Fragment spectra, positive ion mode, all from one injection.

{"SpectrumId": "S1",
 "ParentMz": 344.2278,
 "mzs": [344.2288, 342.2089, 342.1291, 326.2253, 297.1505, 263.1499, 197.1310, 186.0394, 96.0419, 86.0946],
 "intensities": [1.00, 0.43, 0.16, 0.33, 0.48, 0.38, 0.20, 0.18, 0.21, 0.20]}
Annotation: Ion formula probably C14H34NO8+. A better scan would help confirm this. RT 2.0 min.

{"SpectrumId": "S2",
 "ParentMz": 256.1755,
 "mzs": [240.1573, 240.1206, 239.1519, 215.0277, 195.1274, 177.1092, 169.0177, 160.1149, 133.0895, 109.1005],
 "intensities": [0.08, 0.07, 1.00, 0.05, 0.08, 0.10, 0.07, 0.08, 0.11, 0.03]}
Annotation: Ion formula probably C10H26NO6+. A better scan would help confirm this. RT 1.8 min.

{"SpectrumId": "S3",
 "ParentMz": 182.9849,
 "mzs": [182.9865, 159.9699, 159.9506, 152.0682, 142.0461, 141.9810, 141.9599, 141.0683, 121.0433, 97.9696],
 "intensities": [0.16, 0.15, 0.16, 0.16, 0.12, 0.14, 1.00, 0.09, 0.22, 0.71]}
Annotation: Reads as iron adduct ion (FeC5H7N2O2+). RT 0.9 min.

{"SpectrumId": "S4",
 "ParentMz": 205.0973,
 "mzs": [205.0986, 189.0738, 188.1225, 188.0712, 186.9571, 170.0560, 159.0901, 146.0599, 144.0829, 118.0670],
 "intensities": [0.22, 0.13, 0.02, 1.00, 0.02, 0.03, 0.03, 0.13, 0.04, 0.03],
 "assignment": ["C11H13N2O2+ (precursor)", "", "", "C11H10NO2+", "", "", "", "C9H8NO+", "", ""]}
Annotation: Likely Tryptophan, NC(Cc1c[nH]c2ccccc12)C(=O)O (C11H12N2O2, [M+H]+). Class: Indoles and derivatives. RT 1.2 min.
Possible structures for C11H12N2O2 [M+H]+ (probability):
  Tryptophan, NC(Cc1c[nH]c2ccccc12)C(=O)O 83%
  none of these 17%

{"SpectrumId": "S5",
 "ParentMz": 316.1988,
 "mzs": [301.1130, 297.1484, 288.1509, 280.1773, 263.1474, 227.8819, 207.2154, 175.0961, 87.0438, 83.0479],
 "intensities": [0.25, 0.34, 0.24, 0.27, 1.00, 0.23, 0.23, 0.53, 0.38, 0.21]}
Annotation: Losses from the precursor: 2 H2O to 280.1773. Small ions: 87.0438 C4H7O2+. RT 2.0 min.

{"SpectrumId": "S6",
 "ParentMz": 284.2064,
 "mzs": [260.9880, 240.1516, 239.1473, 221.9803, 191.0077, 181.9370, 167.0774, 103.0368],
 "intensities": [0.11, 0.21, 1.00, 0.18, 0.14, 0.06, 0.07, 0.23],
 "assignment": ["", "", "C10H23O6+", "", "", "", "", ""]}
Annotation: C12H30NO6+; most likely C12H26O6 as [M+NH4]+. No structure assigned. Class: Organooxygen compounds. A better scan would help confirm this. RT 1.7 min.
Possible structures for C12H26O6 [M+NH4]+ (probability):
  3,6,9,12,15-Pentaoxaheptadecan-1-ol, CCOCCOCCOCCOCCOCCO 49%
  none of these 51%

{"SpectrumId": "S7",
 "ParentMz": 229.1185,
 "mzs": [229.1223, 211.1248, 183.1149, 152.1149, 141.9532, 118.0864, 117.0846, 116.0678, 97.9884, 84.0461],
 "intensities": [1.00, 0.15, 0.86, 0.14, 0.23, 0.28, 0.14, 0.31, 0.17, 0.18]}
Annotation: Losses from the precursor: CH2O2 to 183.1149. Small ions: 118.0864 C5H12NO2+, 84.0461 C4H6NO+. Possible markers: 84.0461 (glutamate or glutamine fragment). RT 1.6 min.

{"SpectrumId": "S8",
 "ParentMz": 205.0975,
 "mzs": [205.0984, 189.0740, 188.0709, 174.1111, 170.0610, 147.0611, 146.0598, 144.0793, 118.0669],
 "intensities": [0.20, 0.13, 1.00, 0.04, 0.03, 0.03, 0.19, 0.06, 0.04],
 "assignment": ["C11H13N2O2+ (precursor)", "", "C11H10NO2+", "", "", "", "C9H8NO+", "C10H10N+", "C8H8N+ from *c1c[nH]c2ccccc12"]}
Annotation: Likely Tryptophan, NC(Cc1c[nH]c2ccccc12)C(=O)O (C11H12N2O2, [M+H]+). Class: Indoles and derivatives. RT 1.3 min.
Possible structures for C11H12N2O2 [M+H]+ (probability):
  Tryptophan, NC(Cc1c[nH]c2ccccc12)C(=O)O 83%
  none of these 17%

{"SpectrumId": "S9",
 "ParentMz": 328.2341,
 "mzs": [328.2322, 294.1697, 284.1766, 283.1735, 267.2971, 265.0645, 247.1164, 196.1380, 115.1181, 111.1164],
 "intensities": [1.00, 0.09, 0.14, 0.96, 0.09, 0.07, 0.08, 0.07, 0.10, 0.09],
 "assignment": ["C14H34NO7+ (precursor)", "", "", "C12H27O7+", "", "", "", "", "", "C8H15+"]}
Annotation: Ion formula probably C14H34NO7+. A better scan would help confirm this. RT 2.0 min.
Possible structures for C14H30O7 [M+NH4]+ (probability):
  CCOCCOCCOCCOCCOCCOCCO 38%
  none of these 62%

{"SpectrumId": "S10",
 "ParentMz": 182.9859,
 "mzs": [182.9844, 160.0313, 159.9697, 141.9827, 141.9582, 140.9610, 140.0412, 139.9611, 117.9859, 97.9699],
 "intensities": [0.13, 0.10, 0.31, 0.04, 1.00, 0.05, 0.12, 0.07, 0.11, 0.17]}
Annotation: Reads as inorganic or metal-containing ion. A better scan would help confirm this. RT 1.5 min.

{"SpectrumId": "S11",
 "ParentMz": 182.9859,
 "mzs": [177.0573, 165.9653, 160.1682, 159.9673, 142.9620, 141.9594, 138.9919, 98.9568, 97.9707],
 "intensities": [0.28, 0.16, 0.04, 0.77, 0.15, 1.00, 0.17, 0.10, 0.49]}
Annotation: Reads as inorganic or metal-containing ion. RT 1.5 min.

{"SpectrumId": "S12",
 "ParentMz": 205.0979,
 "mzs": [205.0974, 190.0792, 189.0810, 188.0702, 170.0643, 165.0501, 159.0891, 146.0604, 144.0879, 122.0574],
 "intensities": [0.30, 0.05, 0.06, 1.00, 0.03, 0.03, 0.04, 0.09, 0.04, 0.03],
 "assignment": ["C11H13N2O2+ (precursor)", "", "", "C11H10NO2+", "", "", "", "C9H8NO+", "", ""]}
Annotation: Likely Tryptophan, NC(Cc1c[nH]c2ccccc12)C(=O)O (C11H12N2O2, [M+H]+). Class: Indoles and derivatives. RT 1.5 min.
Possible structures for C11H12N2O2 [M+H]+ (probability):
  Tryptophan, NC(Cc1c[nH]c2ccccc12)C(=O)O 75%
  none of these 25%

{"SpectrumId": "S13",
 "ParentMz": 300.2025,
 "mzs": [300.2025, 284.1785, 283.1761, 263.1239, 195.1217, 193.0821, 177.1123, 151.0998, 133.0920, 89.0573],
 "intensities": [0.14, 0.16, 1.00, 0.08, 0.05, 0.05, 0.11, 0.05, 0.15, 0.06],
 "assignment": ["C12H30NO7+ (precursor)", "", "C12H27O7+", "", "C8H19O5+", "", "", "", "", ""]}
Annotation: Ion formula probably C12H30NO7+. This ion alone may not settle the call. RT 2.0 min.

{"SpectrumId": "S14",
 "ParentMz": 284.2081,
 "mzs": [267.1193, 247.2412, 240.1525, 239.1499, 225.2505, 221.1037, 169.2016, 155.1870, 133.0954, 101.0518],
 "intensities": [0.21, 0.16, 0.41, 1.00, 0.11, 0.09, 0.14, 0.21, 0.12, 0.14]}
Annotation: Losses from the precursor: C2H7N to 239.1499. Small ions: 133.0954 C5H13N2O2+. RT 1.8 min.

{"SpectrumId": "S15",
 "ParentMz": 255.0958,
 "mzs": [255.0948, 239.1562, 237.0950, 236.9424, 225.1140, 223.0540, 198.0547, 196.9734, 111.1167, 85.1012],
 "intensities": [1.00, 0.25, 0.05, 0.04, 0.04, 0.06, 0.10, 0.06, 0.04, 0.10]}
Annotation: Small ions: 85.1012 C6H13+. RT 0.8 min.

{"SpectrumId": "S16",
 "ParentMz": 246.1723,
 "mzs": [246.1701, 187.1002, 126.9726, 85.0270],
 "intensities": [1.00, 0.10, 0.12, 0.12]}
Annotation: Ion formula probably C12H24NO4+. A better scan would help confirm this. RT 2.0 min.

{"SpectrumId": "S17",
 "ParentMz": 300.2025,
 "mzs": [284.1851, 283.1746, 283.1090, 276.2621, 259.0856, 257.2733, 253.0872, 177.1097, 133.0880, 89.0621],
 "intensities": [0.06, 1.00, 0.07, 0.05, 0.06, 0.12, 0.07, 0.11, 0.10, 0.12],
 "assignment": ["", "C12H27O7+", "", "", "", "", "", "", "", ""]}
Annotation: Ion formula probably C12H30NO7+. This ion alone may not settle the call. RT 1.9 min.

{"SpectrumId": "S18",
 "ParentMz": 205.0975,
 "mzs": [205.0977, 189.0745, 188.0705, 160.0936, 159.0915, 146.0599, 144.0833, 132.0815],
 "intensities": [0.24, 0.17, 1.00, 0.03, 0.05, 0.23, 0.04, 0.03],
 "assignment": ["C11H13N2O2+ (precursor)", "", "C11H10NO2+", "", "C10H11N2+ tryptophan immonium", "C9H8NO+", "", ""]}
Annotation: Likely Tryptophan, NC(Cc1c[nH]c2ccccc12)C(=O)O (C11H12N2O2, [M+H]+). Class: Indoles and derivatives. RT 1.3 min.
Possible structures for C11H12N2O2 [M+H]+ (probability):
  Tryptophan, NC(Cc1c[nH]c2ccccc12)C(=O)O 84%
  none of these 16%

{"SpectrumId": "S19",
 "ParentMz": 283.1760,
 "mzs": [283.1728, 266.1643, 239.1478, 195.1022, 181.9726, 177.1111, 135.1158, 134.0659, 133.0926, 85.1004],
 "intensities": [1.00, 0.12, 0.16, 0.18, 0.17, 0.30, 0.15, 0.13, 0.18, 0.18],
 "assignment": ["C12H27O7+ (precursor)", "", "C10H23O6+", "C11H15O3+", "", "C8H17O4+", "C10H15+", "", "", "C6H13+"]}
Annotation: [M+H]+ of C12H26O7; best candidate, uncertain: Hexaethylene glycol, OCCOCCOCCOCCOCCOCCO. A better scan would help confirm this. RT 2.0 min.
Possible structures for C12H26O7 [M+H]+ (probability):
  Hexaethylene glycol, OCCOCCOCCOCCOCCOCCO 51%
  none of these 49%

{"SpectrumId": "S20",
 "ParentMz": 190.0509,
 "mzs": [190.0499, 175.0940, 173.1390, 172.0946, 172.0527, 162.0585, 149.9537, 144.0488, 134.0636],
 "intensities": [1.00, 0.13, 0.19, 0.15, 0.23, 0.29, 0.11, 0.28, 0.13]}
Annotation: The ion is C10H8NO3+. A better scan would help confirm this. RT 1.9 min.

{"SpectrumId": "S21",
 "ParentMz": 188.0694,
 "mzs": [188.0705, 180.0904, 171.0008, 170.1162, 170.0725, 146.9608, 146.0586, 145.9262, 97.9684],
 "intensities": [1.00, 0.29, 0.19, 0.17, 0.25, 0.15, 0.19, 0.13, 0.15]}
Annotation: The ion is C11H10NO2+. A better scan would help confirm this. RT 1.0 min.

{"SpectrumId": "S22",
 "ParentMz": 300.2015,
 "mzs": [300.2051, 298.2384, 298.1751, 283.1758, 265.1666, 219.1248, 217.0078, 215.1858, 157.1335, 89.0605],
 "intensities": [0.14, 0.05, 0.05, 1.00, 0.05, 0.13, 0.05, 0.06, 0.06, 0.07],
 "assignment": ["", "", "", "C12H27O7+", "C12H25O6+", "C10H19O5+", "", "", "", "C4H9O2+"]}
Annotation: Ion formula probably C12H30NO7+. This ion alone may not settle the call. RT 1.9 min.

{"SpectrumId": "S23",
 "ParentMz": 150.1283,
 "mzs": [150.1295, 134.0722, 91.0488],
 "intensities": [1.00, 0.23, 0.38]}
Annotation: Ion formula probably C10H16N+. A better scan would help confirm this. RT 1.1 min.

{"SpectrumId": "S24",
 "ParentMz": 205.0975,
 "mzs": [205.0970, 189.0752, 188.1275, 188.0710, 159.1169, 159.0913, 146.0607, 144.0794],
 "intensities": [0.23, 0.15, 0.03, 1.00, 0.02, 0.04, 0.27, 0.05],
 "assignment": ["C11H13N2O2+ (precursor)", "", "", "C11H10NO2+", "", "C10H11N2+ tryptophan immonium", "C9H8NO+", "C10H10N+"]}
Annotation: Likely Tryptophan, NC(Cc1c[nH]c2ccccc12)C(=O)O (C11H12N2O2, [M+H]+). Class: Indoles and derivatives. RT 1.3 min.
Possible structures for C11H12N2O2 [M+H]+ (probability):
  Tryptophan, NC(Cc1c[nH]c2ccccc12)C(=O)O 83%
  none of these 17%

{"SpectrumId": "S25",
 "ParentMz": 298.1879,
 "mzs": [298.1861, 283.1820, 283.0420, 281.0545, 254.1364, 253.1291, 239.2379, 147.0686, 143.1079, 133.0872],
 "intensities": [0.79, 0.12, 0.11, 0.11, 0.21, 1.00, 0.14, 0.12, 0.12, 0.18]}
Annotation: Losses from the precursor: C2H7N to 253.1291. RT 1.9 min.

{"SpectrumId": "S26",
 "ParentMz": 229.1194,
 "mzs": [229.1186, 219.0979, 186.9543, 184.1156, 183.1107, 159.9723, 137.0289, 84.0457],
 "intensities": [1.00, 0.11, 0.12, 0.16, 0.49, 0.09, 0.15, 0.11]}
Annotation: The ion is C10H17N2O4+. A better scan would help confirm this. RT 1.1 min.

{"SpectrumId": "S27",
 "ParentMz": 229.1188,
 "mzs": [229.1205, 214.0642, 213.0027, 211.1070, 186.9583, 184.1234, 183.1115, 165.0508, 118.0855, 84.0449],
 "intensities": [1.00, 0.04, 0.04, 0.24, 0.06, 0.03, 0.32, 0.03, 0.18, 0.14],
 "assignment": ["C10H17N2O4+ (precursor)", "", "", "C10H15N2O3+", "", "", "C9H15N2O2+", "", "C5H12NO2+", "C4H6NO+"]}
Annotation: [M+H]+ of C10H16N2O4; a weak lead is Pyroglutamylvaline, CC(C)C(NC(=O)C1CCC(=O)N1)C(=O)O or something close to it. Class: Carboxylic acids and derivatives. RT 1.6 min.
Possible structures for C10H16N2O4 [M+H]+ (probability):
  Pyroglutamylvaline, CC(C)C(NC(=O)C1CCC(=O)N1)C(=O)O 68%
  none of these 32%

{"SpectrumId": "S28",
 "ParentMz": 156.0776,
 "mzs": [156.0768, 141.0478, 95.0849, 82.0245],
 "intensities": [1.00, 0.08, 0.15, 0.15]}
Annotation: The ion is C6H10N3O2+. A better scan would help confirm this. RT 0.9 min.

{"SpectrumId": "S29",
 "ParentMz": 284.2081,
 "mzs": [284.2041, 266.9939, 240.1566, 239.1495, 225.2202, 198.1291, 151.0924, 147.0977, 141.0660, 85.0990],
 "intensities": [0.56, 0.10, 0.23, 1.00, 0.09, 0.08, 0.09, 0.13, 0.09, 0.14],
 "assignment": ["C12H30NO6+ (precursor)", "", "", "C10H23O6+", "", "", "", "", "", ""]}
Annotation: C12H30NO6+; most likely C12H26O6 as [M+NH4]+. No structure assigned. Class: Organooxygen compounds. A better scan would help confirm this. RT 1.8 min.
Possible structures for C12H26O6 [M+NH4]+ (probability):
  3,6,9,12,15-Pentaoxaheptadecan-1-ol, CCOCCOCCOCCOCCOCCO 44%
  none of these 56%

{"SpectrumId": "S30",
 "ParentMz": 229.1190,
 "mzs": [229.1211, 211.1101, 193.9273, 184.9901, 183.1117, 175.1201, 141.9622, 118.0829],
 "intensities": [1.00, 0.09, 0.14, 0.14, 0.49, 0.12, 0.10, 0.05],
 "assignment": ["", "", "", "", "C9H15N2O2+", "", "", ""]}
Annotation: C10H17N2O4+; most likely C10H16N2O4 as [M+H]+. No structure assigned. Class: Carboxylic acids and derivatives. A better scan would help confirm this. RT 1.1 min.
Possible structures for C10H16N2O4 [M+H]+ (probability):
  Pyroglutamylvaline, CC(C)C(NC(=O)C1CCC(=O)N1)C(=O)O 24%
  none of these 76%

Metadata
Source: Homo sapiens
Mass spectrometer: maXis
Preparation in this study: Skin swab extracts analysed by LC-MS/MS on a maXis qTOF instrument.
This injection: material: skin swab extract
Study: skin swabs
